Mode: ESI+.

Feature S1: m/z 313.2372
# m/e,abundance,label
57.0708,100,C4H9+
58.0741,11,
71.0863,20,C5H11+
83.0863,12,C6H11+
88.0223,30,
90.0181,29,
91.0550,10,C7H7+
101.0603,14,C5H9O2+
111.0446,26,C6H7O2+
129.0549,27,C6H9O3+ loss of C12H24O
147.0655,12,C6H11O4+ loss of C12H22
156.1387,34,
268.2638,25,
313.2382,41,C18H33O4+ (precursor)
Result: Ion formula probably C18H33O4+. tR 31.3 min.

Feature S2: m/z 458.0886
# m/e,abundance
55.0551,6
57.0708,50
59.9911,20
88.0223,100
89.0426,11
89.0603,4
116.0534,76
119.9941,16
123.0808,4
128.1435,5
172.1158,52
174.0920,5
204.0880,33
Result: Tentative formulas, best first: C20H21NNaO8S+ 0.37. Small ions: 128.1435 C8H18N+, 57.0708 C4H9+, 55.0551 C4H7+. tR 31.4 min.

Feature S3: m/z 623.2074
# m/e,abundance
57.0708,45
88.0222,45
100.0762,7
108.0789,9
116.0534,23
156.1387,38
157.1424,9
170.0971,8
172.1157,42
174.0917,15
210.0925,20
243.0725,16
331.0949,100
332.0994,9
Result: Small ions: 100.0762 C5H10NO+, 57.0708 C4H9+. tR 31.4 min.

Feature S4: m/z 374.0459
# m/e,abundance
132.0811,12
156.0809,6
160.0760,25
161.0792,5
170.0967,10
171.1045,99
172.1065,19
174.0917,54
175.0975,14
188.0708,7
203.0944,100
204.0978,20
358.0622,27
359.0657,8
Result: Small ions: 156.0809 C11H10N+, 132.0811 C9H10N+. tR 31.4 min.

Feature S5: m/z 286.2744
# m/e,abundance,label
57.0707,21,C4H9+
69.0707,32,C5H9+
83.0863,23,C6H11+
95.0862,20,C7H11+ loss of C10H25NO2
109.1017,61,C8H13+ loss of C9H23NO2
111.1173,26,C8H15+ loss of C9H21NO2
119.9941,100,
123.1173,46,C9H15+ loss of C8H21NO2
127.1121,21,C8H15O+ loss of C9H21NO
137.1328,32,C10H17+ loss of C7H19NO2
149.1328,18,C11H17+ loss of C6H19NO2
191.1798,23,C14H23+ loss of C3H13NO2
233.2268,19,C17H29+ loss of 2 H2O + NH3
251.0855,29,
Result: Likely formula C17H32O2 ([M+NH4]+, ion C17H36NO2+). tR 31.4 min.

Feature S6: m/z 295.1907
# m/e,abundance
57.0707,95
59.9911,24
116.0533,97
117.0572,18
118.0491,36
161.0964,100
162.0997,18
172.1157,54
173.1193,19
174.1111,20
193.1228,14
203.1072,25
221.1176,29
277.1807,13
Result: Likely formula C17H26O4 ([M+H]+, ion C17H27O4+). Much of the strong signal is not assigned to this ion. tR 31.4 min.

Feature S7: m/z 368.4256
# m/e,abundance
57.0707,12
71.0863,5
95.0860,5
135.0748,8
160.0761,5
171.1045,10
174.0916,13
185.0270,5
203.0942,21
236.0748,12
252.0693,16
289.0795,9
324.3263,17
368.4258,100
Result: Small ions: 95.0860 C7H11+, 71.0863 C5H11+, 57.0707 C4H9+. tR 31.4 min.

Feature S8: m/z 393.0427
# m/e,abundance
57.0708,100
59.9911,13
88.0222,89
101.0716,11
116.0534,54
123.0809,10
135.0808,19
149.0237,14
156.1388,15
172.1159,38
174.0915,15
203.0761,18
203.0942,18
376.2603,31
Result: Tentative formulas, best first: C13H17N2O8S2+ 0.40. Small ions: 123.0809 C8H11O+, 101.0716 C4H9N2O+, 57.0708 C4H9+. tR 31.4 min.

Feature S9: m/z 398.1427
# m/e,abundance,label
57.0707,35,C4H9+
120.0811,16,C8H10N+
160.0758,26,C10H10NO+
170.0969,23,
171.1045,44,
172.0760,31,C11H10NO+
174.0917,100,
186.0918,14,C12H12NO+
202.0865,17,C12H12NO2+ loss of C10H12O2S
203.0945,92,C12H13NO2+•
234.0584,17,
296.2954,47,
383.1202,14,C21H21NO4S+•
398.1429,61,C22H24NO4S+ (precursor)
Result: Likely formula C22H23NO4S ([M+H]+, ion C22H24NO4S+). tR 31.4 min.

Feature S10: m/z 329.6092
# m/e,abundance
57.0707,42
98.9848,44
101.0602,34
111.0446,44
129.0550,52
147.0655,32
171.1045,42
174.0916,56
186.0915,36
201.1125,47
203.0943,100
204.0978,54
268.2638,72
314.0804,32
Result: Small ions: 111.0446 C6H7O2+, 101.0602 C5H9O2+, 57.0707 C4H9+. tR 31.4 min.

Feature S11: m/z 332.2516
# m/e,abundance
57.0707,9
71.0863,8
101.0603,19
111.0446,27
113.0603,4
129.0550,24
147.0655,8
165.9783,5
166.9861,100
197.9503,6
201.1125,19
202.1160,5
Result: Small ions: 111.0446 C6H7O2+, 101.0603 C5H9O2+, 71.0863 C5H11+, 57.0707 C4H9+. tR 31.4 min.

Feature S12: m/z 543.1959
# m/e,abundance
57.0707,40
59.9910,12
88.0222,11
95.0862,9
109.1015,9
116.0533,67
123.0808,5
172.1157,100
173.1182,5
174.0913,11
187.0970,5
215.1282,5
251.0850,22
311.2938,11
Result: Small ions: 109.1015 C8H13+, 95.0862 C7H11+, 57.0707 C4H9+. tR 31.4 min.

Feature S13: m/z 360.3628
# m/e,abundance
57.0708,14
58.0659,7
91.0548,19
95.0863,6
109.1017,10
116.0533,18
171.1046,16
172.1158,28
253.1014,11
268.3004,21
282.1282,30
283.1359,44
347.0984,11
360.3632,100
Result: Ion formula probably C25H46N+. tR 31.4 min.

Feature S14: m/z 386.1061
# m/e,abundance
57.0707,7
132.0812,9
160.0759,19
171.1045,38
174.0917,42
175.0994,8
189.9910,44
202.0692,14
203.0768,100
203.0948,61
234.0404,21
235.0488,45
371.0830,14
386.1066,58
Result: Tentative formulas, best first: C20H20NO5S+ 0.71; C14H21NNaO10+ 0.29. If right, neutral C20H19NO5S, [M+H]+. Under C20H20NO5S+: fragment formulas: 234.0404 C11H8NO5+, 202.0692 C12H12NS+, 160.0759 C10H10NO+, 132.0812 C9H10N+, 57.0707 C4H9+. tR 31.4 min.

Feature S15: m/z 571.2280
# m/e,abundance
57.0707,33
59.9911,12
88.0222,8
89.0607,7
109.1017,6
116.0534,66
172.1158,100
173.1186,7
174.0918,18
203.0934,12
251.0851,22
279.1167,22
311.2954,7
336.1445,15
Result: Small ions: 109.1017 C8H13+, 89.0607 C4H9O2+, 57.0707 C4H9+. tR 31.4 min.

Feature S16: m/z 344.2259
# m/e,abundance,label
57.0707,53,C4H9+
69.0706,24,C5H9+
71.0864,23,C5H11+
81.0705,21,C6H9+
83.0864,21,C6H11+
88.0223,53,C3H6NS+
95.0863,30,C7H11+
109.1017,32,C8H13+
119.0861,21,C9H11+
174.0916,26,
240.2327,100,C15H30NO+ loss of C3H4O2S
241.2364,24,
280.0336,23,
283.2639,34,
Result: Likely formula C18H33NO3S ([M+H]+, ion C18H34NO3S+). tR 31.4 min.

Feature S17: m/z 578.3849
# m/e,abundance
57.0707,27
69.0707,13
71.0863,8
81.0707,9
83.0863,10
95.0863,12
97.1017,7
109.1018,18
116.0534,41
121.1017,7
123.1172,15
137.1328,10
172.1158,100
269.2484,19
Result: Small ions: 137.1328 C10H17+, 123.1172 C9H15+, 121.1017 C9H13+, 109.1018 C8H13+, 97.1017 C7H13+, 95.0863 C7H11+, 83.0863 C6H11+, 81.0707 C6H9+, 71.0863 C5H11+, 69.0707 C5H9+, 57.0707 C4H9+. tR 31.4 min.

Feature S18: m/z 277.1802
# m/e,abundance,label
57.0707,27,C4H9+
59.9911,6,
116.0534,28,
159.0808,8,C11H11O+ loss of C6H14O2
159.1169,11,C12H15+ loss of C5H10O3
161.0966,10,C11H13O+ loss of C6H12O2
172.1158,20,
177.0913,6,C11H13O2+ loss of C6H12O
179.1070,5,C11H15O2+ loss of C6H10O
183.1171,11,C14H15+ loss of C3H10O3
221.1178,20,C13H17O3+ loss of C4H8
235.1697,100,C15H23O2+ loss of C2H2O
236.1729,10,
277.1804,59,C17H25O3+ (precursor)
Result: Likely formula C17H24O3 ([M+H]+, ion C17H25O3+). tR 31.4 min.
Candidates for C17H24O3 [M+H]+, with the chance of each: (2,6-ditert-butyl-4-formylphenyl) acetate, CC(=O)Oc1c(C(C)(C)C)cc(C=O)cc1C(C)(C)C, p=0.05 | (3,6-ditert-butyl-2-formylphenyl) acetate, CC(=O)Oc1c(C(C)(C)C)ccc(C(C)(C)C)c1C=O, p=0.04 | C=C1C(C2C(CCC(C)=O)C2(C)C)=CCC1OC(C)=O, p=0.04 | something else, p=0.87

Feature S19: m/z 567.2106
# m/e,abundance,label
170.0967,12,
174.0916,19,
202.0865,5,C12H12NO2+
234.0587,12,C12H12NO2S+
236.0616,20,C11H12N2O2S+•
251.0852,100,C12H15N2O2S+
252.0859,12,
317.1323,30,
Result: Likely formula C29H34N4O4S2 ([M+H]+, ion C29H35N4O4S2+). A better scan would help confirm this. tR 31.4 min.

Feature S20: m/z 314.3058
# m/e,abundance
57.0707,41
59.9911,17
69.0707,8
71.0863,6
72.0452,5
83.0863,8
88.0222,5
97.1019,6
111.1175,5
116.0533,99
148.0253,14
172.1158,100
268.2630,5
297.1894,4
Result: Ion formula probably C19H40NO2+. Much of the strong signal is not assigned to this ion. tR 31.4 min.

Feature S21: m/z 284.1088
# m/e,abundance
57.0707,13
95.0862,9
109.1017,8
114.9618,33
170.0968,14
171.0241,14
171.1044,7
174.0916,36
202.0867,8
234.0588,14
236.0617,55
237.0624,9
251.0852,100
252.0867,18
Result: Small ions: 109.1017 C8H13+, 95.0862 C7H11+, 57.0707 C4H9+. tR 31.4 min.

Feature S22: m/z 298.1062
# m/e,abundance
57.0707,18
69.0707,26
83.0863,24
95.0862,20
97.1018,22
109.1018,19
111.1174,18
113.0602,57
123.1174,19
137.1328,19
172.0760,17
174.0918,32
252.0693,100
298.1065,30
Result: Small ions: 123.1174 C9H15+, 113.0602 C6H9O2+, 111.1174 C8H15+, 109.1018 C8H13+, 97.1018 C7H13+, 95.0862 C7H11+, 83.0863 C6H11+, 69.0707 C5H9+, 57.0707 C4H9+. tR 31.4 min.

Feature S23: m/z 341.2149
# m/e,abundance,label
57.0707,100,C4H9+
69.0707,35,C5H9+
71.0863,55,C5H11+
85.1019,28,C6H13+
88.0223,28,
90.0953,46,
91.0549,73,C7H7+
95.0862,28,C7H11+
109.1017,38,C8H13+
123.1174,24,C9H15+
170.0967,35,
172.0760,63,
174.0917,73,
234.0587,23,
Result: Ion formula probably C19H33O3S+. tR 31.5 min.

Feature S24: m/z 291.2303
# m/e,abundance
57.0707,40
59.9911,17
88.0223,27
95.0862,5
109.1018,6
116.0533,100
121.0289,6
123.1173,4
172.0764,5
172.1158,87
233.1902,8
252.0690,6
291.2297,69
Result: The ion is C17H32NaO2+. Another ion of the same compound would help confirm this. Much of the strong signal is not assigned to this ion. tR 31.5 min.

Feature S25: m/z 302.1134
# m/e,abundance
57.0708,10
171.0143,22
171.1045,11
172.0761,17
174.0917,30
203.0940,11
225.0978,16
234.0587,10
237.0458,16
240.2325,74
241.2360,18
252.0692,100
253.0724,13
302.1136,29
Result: Small ions: 57.0708 C4H9+. tR 31.5 min.

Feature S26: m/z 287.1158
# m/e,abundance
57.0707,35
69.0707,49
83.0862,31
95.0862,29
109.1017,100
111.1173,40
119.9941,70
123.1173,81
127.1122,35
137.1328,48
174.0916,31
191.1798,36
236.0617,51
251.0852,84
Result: Ion formula probably C14H15N4O3+. This spectrum alone may not be enough to confirm it. tR 31.5 min.

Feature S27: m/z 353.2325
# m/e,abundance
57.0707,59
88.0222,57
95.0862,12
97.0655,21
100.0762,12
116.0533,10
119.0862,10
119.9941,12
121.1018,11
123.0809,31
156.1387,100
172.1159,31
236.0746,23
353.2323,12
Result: The ion is C20H33O5+. A better scan would help confirm this. Much of the strong signal is not assigned to this ion. tR 31.5 min.

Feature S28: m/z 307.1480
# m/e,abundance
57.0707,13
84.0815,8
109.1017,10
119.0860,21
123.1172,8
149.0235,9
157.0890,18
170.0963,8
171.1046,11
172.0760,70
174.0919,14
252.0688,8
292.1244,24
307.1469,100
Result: Tentative formulas, best first: C16H23N2O2S+ 0.57. If right, neutral C16H22N2O2S, [M+H]+. Under C16H23N2O2S+: assigned ions: 172.0760 C11H10NO+, 123.1172 C9H15+, 119.0860 C9H11+, 109.1017 C8H13+, 84.0815 C5H10N+, 57.0707 C4H9+. tR 31.5 min.

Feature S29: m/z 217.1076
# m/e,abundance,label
57.0707,16,C4H9+ loss of C6H8O5
69.0707,31,C5H9+ loss of C5H8O5
89.0604,20,C4H9O2+ loss of C6H8O3
111.0446,45,C6H7O2+ loss of C4H10O3
111.1173,35,C8H15+ loss of C2H2O5
128.9511,10,
129.0551,18,C6H9O3+ loss of C4H8O2
155.0705,75,C8H11O3+ loss of C2H6O2
173.0812,99,C8H13O4+ loss of C2H4O
176.9850,25,
193.9395,100,
199.0967,11,C10H15O4+ loss of H2O
211.9503,12,
217.1071,84,C10H17O5+ (precursor)
Result: Ion formula probably C10H17O5+. This spectrum alone may not be enough to confirm it. tR 31.5 min.
Candidates, with the chance of each: Lactone G (AA-DEG), O=C1CCCCC(=O)OCCOCCO1 as [M+H]+, p=0.23 | bis(2-hydroxyethyl) hexanedioate, O=C(CCCCC(=O)OCCO)OCCO as [M+H-H2O]+, p=0.07 | 6-[2-(2-hydroxyethoxy)ethoxy]-6-oxohexanoic acid, O=C(O)CCCCC(=O)OCCOCCO as [M+H-H2O]+, p=0.03 | something else, p=0.67

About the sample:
Source given for the study: environmental samples
Material: fracking fluid
Method: amino acid targeted analysis
Project: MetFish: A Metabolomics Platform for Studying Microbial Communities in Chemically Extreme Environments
